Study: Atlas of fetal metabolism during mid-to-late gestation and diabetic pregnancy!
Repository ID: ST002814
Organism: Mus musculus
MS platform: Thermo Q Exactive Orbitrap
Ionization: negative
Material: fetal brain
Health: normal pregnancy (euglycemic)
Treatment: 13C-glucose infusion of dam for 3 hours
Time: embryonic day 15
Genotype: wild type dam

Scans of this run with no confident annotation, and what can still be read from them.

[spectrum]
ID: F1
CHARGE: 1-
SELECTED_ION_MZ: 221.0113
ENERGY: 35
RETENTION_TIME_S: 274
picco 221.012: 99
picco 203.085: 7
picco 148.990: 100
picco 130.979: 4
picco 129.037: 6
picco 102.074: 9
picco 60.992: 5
Reads as metal adduct ion.

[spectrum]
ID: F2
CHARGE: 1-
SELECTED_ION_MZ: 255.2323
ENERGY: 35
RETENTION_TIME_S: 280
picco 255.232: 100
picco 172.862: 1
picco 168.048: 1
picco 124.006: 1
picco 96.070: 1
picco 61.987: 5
Composition C16H31O2-; not identified further.

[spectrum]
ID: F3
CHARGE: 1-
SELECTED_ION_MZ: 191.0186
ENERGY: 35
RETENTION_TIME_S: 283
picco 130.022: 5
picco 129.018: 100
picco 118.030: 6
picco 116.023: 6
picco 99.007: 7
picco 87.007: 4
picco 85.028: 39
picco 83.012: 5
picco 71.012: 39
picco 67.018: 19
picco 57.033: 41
Composition C6H7O7-; not identified further.

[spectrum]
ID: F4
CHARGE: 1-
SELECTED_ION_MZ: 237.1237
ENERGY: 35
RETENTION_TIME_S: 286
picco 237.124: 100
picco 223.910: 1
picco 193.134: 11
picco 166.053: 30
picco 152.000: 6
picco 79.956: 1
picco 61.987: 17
Best ion formula, uncertain: C12H17N2O3-. A better scan would help confirm this.

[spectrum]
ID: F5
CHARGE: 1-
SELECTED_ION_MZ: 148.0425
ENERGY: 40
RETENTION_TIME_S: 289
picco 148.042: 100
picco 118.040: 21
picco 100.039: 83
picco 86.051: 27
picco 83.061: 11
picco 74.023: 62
Best ion formula, uncertain: C5H8NO4-. The selected precursor is its M+2 isotope peak.

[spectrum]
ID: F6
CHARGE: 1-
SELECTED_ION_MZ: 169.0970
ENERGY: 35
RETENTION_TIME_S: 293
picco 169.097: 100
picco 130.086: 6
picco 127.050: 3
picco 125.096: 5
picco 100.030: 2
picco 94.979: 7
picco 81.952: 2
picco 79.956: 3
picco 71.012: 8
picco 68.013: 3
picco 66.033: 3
Best ion formula, uncertain: C8H13N2O2-. This spectrum alone may not be enough to confirm it.

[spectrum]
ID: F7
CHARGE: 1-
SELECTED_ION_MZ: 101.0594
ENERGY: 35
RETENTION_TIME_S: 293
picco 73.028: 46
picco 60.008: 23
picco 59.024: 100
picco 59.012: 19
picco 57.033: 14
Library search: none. No confident formula. Mass differences fit C2H4 to 73.028, C3H6 to 59.012.

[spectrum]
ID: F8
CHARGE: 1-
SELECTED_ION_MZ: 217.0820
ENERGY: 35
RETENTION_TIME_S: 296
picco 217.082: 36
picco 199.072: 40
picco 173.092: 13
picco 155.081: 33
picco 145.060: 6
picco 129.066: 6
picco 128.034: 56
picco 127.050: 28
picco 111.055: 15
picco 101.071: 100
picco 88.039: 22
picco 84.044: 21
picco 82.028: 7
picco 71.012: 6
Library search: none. No confident formula. Mass differences fit H2O to 199.072, CO2 to 173.092, C5H7NO3 to 88.039.

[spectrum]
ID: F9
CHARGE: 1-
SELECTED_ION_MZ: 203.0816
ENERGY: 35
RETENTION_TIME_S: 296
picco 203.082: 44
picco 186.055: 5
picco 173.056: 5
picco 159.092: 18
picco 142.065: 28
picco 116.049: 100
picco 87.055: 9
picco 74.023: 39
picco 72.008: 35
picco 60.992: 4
Best ion formula, uncertain: C11H11N2O2-. This spectrum alone may not be enough to confirm it.

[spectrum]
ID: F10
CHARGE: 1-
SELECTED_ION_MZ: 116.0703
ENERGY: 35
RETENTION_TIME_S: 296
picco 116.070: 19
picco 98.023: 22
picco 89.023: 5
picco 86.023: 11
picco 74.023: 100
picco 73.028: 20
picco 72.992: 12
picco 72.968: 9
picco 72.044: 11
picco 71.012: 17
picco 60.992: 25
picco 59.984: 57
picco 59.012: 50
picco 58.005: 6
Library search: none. No confident formula. Mass differences fit C3H6 to 74.023, C2H7N to 71.012.

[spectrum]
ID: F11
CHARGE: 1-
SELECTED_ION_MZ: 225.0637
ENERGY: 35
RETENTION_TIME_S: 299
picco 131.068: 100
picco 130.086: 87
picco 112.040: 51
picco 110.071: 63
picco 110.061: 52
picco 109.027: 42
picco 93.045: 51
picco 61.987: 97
Composition C11H10N2NaO2-; not identified further. This ion alone may not settle the call. Some main peaks are unassigned, so the spectrum may be mixed.

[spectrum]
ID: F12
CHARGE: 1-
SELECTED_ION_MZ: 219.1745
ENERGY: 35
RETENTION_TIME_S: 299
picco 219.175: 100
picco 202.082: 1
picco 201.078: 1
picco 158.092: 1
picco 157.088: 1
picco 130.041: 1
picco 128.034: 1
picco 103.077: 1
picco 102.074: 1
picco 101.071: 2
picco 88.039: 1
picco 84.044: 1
Best ion formula, uncertain: C15H23O-. A better scan would help confirm this.

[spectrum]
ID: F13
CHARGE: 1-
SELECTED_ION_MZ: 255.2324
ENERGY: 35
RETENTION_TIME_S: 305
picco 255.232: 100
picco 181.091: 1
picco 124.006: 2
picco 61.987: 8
Composition C16H31O2-; not identified further.

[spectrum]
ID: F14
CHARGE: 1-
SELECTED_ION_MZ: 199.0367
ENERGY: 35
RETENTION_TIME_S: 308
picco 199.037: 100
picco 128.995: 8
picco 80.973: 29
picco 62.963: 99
Best ion formula, uncertain: C5H12O6P-.

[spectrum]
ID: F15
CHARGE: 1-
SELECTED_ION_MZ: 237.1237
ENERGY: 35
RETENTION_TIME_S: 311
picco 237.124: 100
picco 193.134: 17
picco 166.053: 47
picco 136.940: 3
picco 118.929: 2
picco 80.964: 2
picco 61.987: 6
Best ion formula, uncertain: C12H17N2O3-. A better scan would help confirm this.

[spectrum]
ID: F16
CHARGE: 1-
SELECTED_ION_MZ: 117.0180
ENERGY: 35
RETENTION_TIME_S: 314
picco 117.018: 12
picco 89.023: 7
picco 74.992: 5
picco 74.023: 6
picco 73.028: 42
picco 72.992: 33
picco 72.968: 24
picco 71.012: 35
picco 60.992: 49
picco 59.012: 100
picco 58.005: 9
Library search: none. No confident formula. Mass differences fit CO2 to 73.028, CH2O2 to 71.012.
